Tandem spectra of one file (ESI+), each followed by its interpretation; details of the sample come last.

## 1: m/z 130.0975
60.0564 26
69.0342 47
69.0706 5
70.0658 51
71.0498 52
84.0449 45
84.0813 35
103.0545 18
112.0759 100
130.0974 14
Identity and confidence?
C5H12N3O+; most likely C5H11N3O as [M+H]+. No structure assigned. (p = 0.89). Energy setting: 27.5.
Assigned peaks: 130.0974 = C5H12N3O+ precursor; 84.0449 = C4H6NO+; 71.0498 = C4H7O+; 70.0658 = C4H8N+; 69.0342 = C4H5O+
Candidates, with the chance of each: 4-guanidinobutanal, N=C(N)NCCCC=O as [M+H]+, p=0.24; 1-(diaminomethylidene)pyrrolidin-1-ium-2-ol, NC(N)=[N+]1CCCC1O as [M+H]+, p=0.06; not listed, p=0.70

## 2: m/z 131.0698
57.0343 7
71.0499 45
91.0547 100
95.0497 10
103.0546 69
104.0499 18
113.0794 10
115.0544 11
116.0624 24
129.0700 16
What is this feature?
Best ion formula, uncertain: C6H11O3+. The call may need more than this one scan. Much of the strong signal is not assigned to this ion. Energy setting: 27.5.

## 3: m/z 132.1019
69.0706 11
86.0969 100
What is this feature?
Tentatively Leucine, CC(C)CC(N)C(=O)O or a related isomer (C6H13NO2, [M+H]+). (p = 0.61). Energy setting: 27.5.
Assigned peaks: 86.0969 = C5H12N+; 69.0706 = C5H9+
Candidates for C6H13NO2 [M+H]+, with the chance of each: Leucine, CC(C)CC(N)C(=O)O, p=0.61; Isoleucine, CCC(C)C(N)C(=O)O, p=0.05; not listed, p=0.34

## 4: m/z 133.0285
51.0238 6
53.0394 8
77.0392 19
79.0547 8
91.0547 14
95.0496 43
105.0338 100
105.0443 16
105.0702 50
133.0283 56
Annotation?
Best ion formula, uncertain: C8H5O2+. The call may need more than this one scan. Energy setting: 27.5.

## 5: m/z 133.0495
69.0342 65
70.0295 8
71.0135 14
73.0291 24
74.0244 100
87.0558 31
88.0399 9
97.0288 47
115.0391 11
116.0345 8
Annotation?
The ion is C5H9O4+. (p = 0.99). Energy setting: 27.5.
Assigned peaks: 115.0391 = C5H7O3+; 97.0288 = C5H5O2+; 73.0291 = C3H5O2+; 71.0135 = C3H3O2+; 69.0342 = C4H5O+

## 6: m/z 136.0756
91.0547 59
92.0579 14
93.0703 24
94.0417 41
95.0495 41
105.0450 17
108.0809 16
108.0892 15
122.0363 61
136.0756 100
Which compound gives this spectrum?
The ion is C8H10NO+. (p = 0.98). Energy setting: 27.5.
Assigned peaks: 136.0756 = C8H10NO+ precursor; 108.0809 = C7H10N+; 95.0495 = C6H7O+; 94.0417 = C6H6O+•; 93.0703 = C7H9+; 91.0547 = C7H7+

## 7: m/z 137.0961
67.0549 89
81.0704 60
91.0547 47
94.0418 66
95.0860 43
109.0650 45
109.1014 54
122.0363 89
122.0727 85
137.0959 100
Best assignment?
C9H13O+; most likely C9H12O as [M+H]+. No structure assigned. (p = 0.96). Energy setting: 27.5.
Assigned peaks: 137.0959 = C9H13O+ precursor; 122.0727 = C8H10O+•; 109.1014 = C8H13+; 109.0650 = C7H9O+; 95.0860 = C7H11+; 94.0418 = C6H6O+•; 91.0547 = C7H7+; 81.0704 = C6H9+; 67.0549 = C5H7+
Candidates for C9H12O [M+H]+, with the chance of each: Mesitol, Cc1cc(C)c(O)c(C)c1, p=0.40; 2,4,4-trimethylcyclohexa-2,5-dien-1-one, CC1=CC(C)(C)C=CC1=O, p=0.20; 2,3,6-Trimethylphenol, Cc1ccc(C)c(O)c1C, p=0.06; 3,4,5-trimethylphenol, Cc1cc(O)cc(C)c1C, p=0.05; 2,3,5-trimethylphenol, Cc1cc(C)c(C)c(O)c1, p=0.04; not listed, p=0.25

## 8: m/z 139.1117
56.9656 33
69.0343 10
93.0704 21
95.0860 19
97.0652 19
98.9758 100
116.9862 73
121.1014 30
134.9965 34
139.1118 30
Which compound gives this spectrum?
C9H15O+; most likely C9H14O as [M+H]+. No structure assigned. Much of the strong signal is not assigned to this ion. Energy setting: 27.5.

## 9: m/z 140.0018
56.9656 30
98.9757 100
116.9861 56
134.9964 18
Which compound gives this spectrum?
Reads as inorganic or metal-containing ion. (p = 0.80). Energy setting: 27.5.

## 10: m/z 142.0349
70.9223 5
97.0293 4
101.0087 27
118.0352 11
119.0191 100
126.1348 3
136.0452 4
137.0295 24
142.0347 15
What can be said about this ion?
Probably not a sample metabolite as such: magnesium adduct ion, MgC4H8NO3+. (p = 0.95). Energy setting: 27.5.

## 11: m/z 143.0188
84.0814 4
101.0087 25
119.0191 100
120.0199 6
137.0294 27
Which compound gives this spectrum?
Probably not a sample metabolite as such: magnesium adduct ion, MgC4H7O4+. (p = 0.52). Energy setting: 27.5.

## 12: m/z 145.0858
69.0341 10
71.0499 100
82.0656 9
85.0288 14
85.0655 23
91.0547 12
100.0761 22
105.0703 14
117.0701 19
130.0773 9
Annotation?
C7H13O3+; most likely C7H12O3 as [M+H]+. No structure assigned. (p = 0.76). Energy setting: 27.5.
Assigned peaks: 91.0547 = C7H7+; 85.0655 = C5H9O+; 85.0288 = C4H5O2+; 71.0499 = C4H7O+; 69.0341 = C4H5O+

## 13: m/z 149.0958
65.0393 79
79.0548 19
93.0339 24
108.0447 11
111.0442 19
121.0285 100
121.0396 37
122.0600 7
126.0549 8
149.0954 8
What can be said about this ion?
The ion is C10H13O+. Energy setting: 27.5.

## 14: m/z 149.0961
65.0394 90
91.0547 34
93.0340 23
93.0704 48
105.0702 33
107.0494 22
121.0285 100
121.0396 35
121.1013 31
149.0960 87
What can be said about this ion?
The ion is C10H13O+. (p = 1.00). Energy setting: 27.5.
Assigned peaks: 149.0960 = C10H13O+ precursor; 121.1013 = C9H13+; 107.0494 = C7H7O+; 105.0702 = C8H9+; 93.0704 = C7H9+; 93.0340 = C6H5O+; 91.0547 = C7H7+; 65.0394 = C5H5+

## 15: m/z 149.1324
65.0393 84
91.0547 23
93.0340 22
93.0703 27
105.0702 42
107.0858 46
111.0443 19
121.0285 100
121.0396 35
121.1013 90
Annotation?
The ion is C11H17+. (p = 1.00). Energy setting: 27.5.
Assigned peaks: 121.1013 = C9H13+; 107.0858 = C8H11+; 105.0702 = C8H9+; 93.0703 = C7H9+; 91.0547 = C7H7+; 65.0393 = C5H5+

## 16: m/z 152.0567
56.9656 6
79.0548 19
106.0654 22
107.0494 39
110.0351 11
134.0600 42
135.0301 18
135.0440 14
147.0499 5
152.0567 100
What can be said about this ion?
Best ion formula, uncertain: C5H6N5O+. The call may need more than this one scan. Energy setting: 27.5.

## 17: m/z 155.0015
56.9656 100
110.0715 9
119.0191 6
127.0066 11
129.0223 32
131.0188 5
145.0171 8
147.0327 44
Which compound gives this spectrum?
Probably not a sample metabolite as such: calcium adduct ion, CaC5H7O3+. (p = 0.52). Energy setting: 27.5.

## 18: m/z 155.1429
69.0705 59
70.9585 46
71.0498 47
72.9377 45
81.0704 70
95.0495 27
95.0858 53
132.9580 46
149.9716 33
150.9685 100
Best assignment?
C10H19O+; most likely C10H18O as [M+H]+. No structure assigned. Much of the strong signal is not assigned to this ion. Energy setting: 27.5.

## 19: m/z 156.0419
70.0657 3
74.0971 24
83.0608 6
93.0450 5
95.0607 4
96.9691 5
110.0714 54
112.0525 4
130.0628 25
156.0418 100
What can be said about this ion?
Low-mass fragments fit 93.0450 C5H5N2+. No confident formula. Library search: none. Energy setting: 27.5.

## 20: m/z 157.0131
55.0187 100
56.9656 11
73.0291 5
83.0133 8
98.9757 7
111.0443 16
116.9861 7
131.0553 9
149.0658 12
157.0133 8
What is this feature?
Best ion formula, uncertain: C6H5O5+. (p = 0.68). Energy setting: 27.5.
Assigned peaks: 157.0133 = C6H5O5+ precursor; 83.0133 = C4H3O2+; 73.0291 = C3H5O2+; 55.0187 = C3H3O+
Candidates, with the chance of each: O=CC(O)C1OC(=O)C(O)=C1O as [M+H-H2O]+, p=0.05; Glucaro-1,4-lactone, O=C1OC(C(O)C(=O)O)C(O)C1O as [M+H-2H2O]+, p=0.05; not listed, p=0.90

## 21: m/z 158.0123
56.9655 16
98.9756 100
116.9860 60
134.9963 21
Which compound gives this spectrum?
Probably not a sample metabolite as such: calcium adduct ion, CaC4H8NO3+. (p = 0.91). Energy setting: 27.5.

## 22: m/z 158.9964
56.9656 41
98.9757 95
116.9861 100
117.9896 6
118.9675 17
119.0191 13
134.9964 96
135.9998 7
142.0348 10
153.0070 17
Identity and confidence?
Probably not a sample metabolite as such: calcium adduct ion, CaC4H7O4+. (p = 0.75). Energy setting: 27.5.

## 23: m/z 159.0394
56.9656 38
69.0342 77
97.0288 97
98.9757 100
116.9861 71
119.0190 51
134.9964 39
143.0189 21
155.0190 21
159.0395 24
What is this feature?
No confident formula. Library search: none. Energy setting: 27.5.

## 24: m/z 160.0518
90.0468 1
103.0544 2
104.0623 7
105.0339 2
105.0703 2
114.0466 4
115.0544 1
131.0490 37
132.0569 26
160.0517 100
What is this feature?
Precursor loses CO to 132.0569, CH2O2 to 114.0466. Low-mass fragments fit 105.0703 C8H9+, 103.0544 C8H7+. No confident formula. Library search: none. Energy setting: 27.5.

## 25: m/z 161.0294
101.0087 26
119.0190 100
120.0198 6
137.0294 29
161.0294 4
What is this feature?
Probably not a sample metabolite as such: magnesium adduct ion, MgC4H9O5+. (p = 0.83). Energy setting: 27.5.

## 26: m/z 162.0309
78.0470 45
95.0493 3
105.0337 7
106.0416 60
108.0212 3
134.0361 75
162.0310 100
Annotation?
Precursor loses CO to 134.0361. Ranked ion formulas (unconfirmed): C6H9ClNO2+ 0.18. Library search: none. Energy setting: 27.5.

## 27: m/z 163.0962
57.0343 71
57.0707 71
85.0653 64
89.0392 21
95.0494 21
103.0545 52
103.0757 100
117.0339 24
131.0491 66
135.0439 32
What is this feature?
C7H15O4+; most likely C7H14O4 as [M+H]+. No structure assigned. (p = 0.89). Energy setting: 27.5.
Assigned peaks: 103.0757 = C5H11O2+; 95.0494 = C6H7O+; 85.0653 = C5H9O+; 57.0707 = C4H9+; 57.0343 = C3H5O+

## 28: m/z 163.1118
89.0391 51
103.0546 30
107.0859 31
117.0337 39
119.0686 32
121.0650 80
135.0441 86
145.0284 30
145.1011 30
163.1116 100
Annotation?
The ion is C11H15O+. (p = 0.97). Energy setting: 27.5.
Assigned peaks: 163.1116 = C11H15O+ precursor; 145.1011 = C11H13+; 121.0650 = C8H9O+; 107.0859 = C8H11+; 103.0546 = C8H7+; 89.0391 = C7H5+
Candidates for C11H16O2 [M+H-H2O]+, with the chance of each: Dihydroactinidiolide, CC1(C)CCCC2(C)OC(=O)C=C12, p=0.30; not listed, p=0.70

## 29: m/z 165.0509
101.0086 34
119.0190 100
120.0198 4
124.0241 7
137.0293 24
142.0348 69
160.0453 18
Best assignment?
Probably not a sample metabolite as such: magnesium adduct ion, MgC6H9N2O2+. (p = 0.76). Energy setting: 27.5.

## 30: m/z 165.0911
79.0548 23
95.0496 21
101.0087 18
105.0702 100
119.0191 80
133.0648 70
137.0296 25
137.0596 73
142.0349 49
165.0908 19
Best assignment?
C10H13O2+; most likely C10H12O2 as [M+H]+. No structure assigned. (p = 0.76). Energy setting: 27.5.
Assigned peaks: 165.0908 = C10H13O2+ precursor; 137.0596 = C8H9O2+; 133.0648 = C9H9O+; 105.0702 = C8H9+; 95.0496 = C6H7O+; 79.0548 = C6H7+

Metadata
Species named by the depositors: Clematis chinensis
MS platform: Q Exactive
Data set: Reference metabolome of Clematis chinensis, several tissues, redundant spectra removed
